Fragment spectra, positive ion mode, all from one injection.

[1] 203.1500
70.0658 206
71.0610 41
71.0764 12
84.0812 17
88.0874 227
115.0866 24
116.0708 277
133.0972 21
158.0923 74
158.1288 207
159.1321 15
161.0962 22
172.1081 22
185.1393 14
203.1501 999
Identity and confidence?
[M+H]+ of C8H18N4O2; best candidate, uncertain: Symmetric dimethylarginine, CN=C(NC)NCCCC(N)C(=O)O. Class: Carboxylic acids and derivatives. RT 14.1 min. CE 35.
Structure candidates for C8H18N4O2 [M+H]+, most likely first: Symmetric dimethylarginine, CN=C(NC)NCCCC(N)C(=O)O: 53%; N,N-dimethylarginine, [H]N=C(NCCCC(N)C(=O)O)N(C)C: 12%; not listed: 35%

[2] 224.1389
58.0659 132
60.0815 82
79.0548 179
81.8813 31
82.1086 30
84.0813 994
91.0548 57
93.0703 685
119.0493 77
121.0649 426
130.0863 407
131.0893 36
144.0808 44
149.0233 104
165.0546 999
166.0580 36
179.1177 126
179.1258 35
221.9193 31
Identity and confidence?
Ion formula probably C11H18N3O2+. Another ion of the same compound would help confirm this. The spectrum may be mixed. RT 14.2 min. CE 35.

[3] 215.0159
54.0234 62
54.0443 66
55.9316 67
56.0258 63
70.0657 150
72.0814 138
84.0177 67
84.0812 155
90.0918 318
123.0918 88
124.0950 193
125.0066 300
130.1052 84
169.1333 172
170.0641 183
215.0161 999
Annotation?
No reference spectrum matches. No formula scored well. RT 14.0 min. CE 35.

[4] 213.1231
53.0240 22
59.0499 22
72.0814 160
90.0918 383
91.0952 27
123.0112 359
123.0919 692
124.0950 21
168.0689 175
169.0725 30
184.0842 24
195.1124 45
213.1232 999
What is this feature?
Ion formula probably C10H17N2O3+. RT 14.1 min. CE 35.

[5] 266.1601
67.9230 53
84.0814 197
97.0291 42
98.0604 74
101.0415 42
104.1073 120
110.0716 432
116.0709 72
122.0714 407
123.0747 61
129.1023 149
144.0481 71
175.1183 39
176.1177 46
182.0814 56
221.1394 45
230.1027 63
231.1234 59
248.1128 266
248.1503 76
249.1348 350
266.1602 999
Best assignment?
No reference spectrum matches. Candidate ion formulas, none certain: C12H20N5O2+ 0.47. Neutral losses: NH3 to 249.1348, H2O to 248.1503, H2O + NH3 to 231.1234, C6H10O5 to 104.1073. Low-mass fragments fit 122.0714 C6H8N3+, 110.0716 C5H8N3+, 84.0814 C5H10N+. Possible markers: 110.0716 (histidine immonium), 84.0814 (lysine or pipecolate immonium). RT 14.1 min. CE 35.

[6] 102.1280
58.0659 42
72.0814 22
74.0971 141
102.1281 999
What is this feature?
[M+H]+ of C6H15N; best candidate, uncertain: Triethylamine, CCN(CC)CC. Class: Organonitrogen compounds. RT 14.2 min. CE 35.
Structure candidates for C6H15N [M+H]+, most likely first: Triethylamine, CCN(CC)CC: 55%; not listed: 45%

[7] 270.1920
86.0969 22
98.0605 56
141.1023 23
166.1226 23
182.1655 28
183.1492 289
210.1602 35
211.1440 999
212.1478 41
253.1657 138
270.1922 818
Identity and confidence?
Tentatively cyclo(L-Leu-Arg), CC(C)CC1NC(=O)C(CCCNC(=N)N)NC1=O or a related isomer (C12H23N5O2, [M+H]+). Class: Carboxylic acids and derivatives. RT 14.1 min. CE 35.
Structure candidates for C12H23N5O2 [M+H]+, most likely first: cyclo(L-Leu-Arg), CC(C)CC1NC(=O)C(CCCNC(=N)N)NC1=O: 36%; CCC(C)C1NC(=O)C(CCCNC(=N)N)NC1=O (in silico): 8%; not listed: 56%

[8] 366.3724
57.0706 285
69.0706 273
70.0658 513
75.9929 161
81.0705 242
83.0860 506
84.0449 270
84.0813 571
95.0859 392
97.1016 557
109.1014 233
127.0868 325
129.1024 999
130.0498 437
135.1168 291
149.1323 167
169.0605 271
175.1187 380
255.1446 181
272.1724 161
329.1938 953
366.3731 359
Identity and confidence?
Ion formula probably C24H48NO+. RT 14.1 min. CE 35.

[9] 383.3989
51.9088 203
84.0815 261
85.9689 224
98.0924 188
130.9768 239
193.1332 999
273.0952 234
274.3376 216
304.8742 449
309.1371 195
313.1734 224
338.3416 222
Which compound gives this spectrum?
Ion formula probably C24H51N2O+. Another ion of the same compound would help confirm this. Some main peaks are unassigned, so the spectrum may be mixed. RT 14.2 min. CE 35.

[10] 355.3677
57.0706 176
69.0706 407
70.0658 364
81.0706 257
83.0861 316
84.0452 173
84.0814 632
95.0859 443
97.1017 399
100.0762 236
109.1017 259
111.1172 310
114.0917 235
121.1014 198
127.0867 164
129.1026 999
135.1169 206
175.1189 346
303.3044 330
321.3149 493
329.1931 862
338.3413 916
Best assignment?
Likely formula C22H43NO ([M+NH4]+, ion C22H47N2O+). RT 14.1 min. CE 35.

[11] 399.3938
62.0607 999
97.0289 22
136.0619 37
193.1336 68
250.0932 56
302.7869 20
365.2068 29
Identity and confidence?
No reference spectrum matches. Candidate ion formulas, none certain: C24H51N2O2+ 0.68. Top candidate: [M+H]+ of C24H50N2O2. Low-mass fragments fit 62.0607 C2H8NO+. RT 14.1 min. CE 35.

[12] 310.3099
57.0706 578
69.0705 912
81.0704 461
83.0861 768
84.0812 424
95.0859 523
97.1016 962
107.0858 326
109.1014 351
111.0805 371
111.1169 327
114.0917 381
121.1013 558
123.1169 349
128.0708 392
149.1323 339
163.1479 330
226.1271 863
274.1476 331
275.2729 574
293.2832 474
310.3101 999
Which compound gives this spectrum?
Composition C20H40NO+; not identified further. RT 14.1 min. CE 35.

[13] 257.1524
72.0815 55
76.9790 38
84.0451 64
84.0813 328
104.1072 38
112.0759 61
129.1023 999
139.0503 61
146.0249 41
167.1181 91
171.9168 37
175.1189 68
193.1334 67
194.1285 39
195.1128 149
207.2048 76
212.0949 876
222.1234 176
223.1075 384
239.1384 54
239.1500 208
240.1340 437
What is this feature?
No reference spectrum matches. No formula scored well. Neutral losses: C2H7N to 212.0949. Low-mass fragments fit 84.0813 C5H10N+, 72.0815 C4H10N+. Possible markers: 84.0813 (lysine or pipecolate immonium). The spectrum may be mixed. RT 14.0 min. CE 35.

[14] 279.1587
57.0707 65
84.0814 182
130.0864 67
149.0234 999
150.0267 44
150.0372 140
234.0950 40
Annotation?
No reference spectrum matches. No formula scored well. Low-mass fragments fit 130.0864 C6H12NO2+, 84.0814 C5H10N+, 57.0707 C4H9+. Possible markers: 84.0814 (lysine or pipecolate immonium). RT 14.1 min. CE 35.

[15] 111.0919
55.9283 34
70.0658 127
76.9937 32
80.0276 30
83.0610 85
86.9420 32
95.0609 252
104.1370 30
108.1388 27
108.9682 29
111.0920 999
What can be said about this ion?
Ion formula probably C6H11N2+. Another ion of the same compound would help confirm this. RT 14.1 min. CE 35.

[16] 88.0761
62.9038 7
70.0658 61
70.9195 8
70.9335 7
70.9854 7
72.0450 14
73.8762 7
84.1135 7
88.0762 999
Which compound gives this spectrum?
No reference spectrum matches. No formula scored well. Neutral losses: H2O to 70.0658. Low-mass fragments fit 72.0450 C3H6NO+, 70.0658 C4H8N+. Possible markers: 70.0658 (proline immonium). RT 14.1 min. CE 35.

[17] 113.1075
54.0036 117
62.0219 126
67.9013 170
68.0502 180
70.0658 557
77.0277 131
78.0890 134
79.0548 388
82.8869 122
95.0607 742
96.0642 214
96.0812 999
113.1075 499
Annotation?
Ion formula probably C6H13N2+. RT 14.0 min. CE 35.

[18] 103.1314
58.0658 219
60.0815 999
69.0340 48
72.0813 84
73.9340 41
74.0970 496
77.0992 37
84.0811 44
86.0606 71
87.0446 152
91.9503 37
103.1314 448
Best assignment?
Ion formula probably C6H16N+. The selected precursor is its M+1 isotope peak. RT 14.2 min. CE 35.

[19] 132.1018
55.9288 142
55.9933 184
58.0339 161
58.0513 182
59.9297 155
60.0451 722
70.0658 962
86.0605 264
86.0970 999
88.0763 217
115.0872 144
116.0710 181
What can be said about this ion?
Likely formula C6H13NO2 ([M+H]+, ion C6H14NO2+). RT 14.2 min. CE 35.
Structure candidates for C6H13NO2 [M+H]+, most likely first: Isoleucine, CCC(C)C(N)C(=O)O: 7%; N-Methylvaline, CNC(C(=O)O)C(C)C: 5%; 4-(2-Hydroxyethyl)morpholine, OCCN1CCOCC1: 5%; not listed: 83%

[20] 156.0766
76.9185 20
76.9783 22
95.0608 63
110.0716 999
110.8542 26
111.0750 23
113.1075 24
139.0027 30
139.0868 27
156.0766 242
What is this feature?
[M+H]+ of C6H9N3O2; best candidate, uncertain: histidine, NC(Cc1c[nH]cn1)C(=O)O. Class: Carboxylic acids and derivatives. RT 14.1 min. CE 35.
Structure candidates for C6H9N3O2 [M+H]+, most likely first: histidine, NC(Cc1c[nH]cn1)C(=O)O: 56%; not listed: 44%

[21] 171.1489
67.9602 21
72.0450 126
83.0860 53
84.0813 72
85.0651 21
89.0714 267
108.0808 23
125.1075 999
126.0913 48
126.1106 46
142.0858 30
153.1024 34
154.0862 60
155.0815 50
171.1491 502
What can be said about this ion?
Likely formula C9H18N2O ([M+H]+, ion C9H19N2O+). The spectrum may be mixed. RT 14.1 min. CE 35.

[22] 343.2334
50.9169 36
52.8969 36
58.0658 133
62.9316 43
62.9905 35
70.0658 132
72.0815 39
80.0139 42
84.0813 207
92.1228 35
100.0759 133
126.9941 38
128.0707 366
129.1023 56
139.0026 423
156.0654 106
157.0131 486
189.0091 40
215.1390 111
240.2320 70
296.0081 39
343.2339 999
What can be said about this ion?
Ion formula probably C16H31N4O4+. This spectrum alone may not be enough to confirm it. RT 14.1 min. CE 35.
Structure candidates for C16H30N4O4 [M+H]+, most likely first: Lys-Val-Pro, CC(C)C(NC(=O)C(N)CCCCN)C(=O)N1CCCC1C(=O)O: 42%; not listed: 58%

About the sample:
Sample origin: Bacteroides fragilis
MS platform: Thermo Q-Exactive HF
This injection: treatment: 13C-labelled inulin tracer; time: 24 h; strain: ATCC 25285; method: HILIC-HRMS; material: microbial cells; sample source: Bacteroides fragilis cells
Title: Investigation of polyamine biosynthesis and metabolism in gut microbiome by stale isotope resolved metabolomics
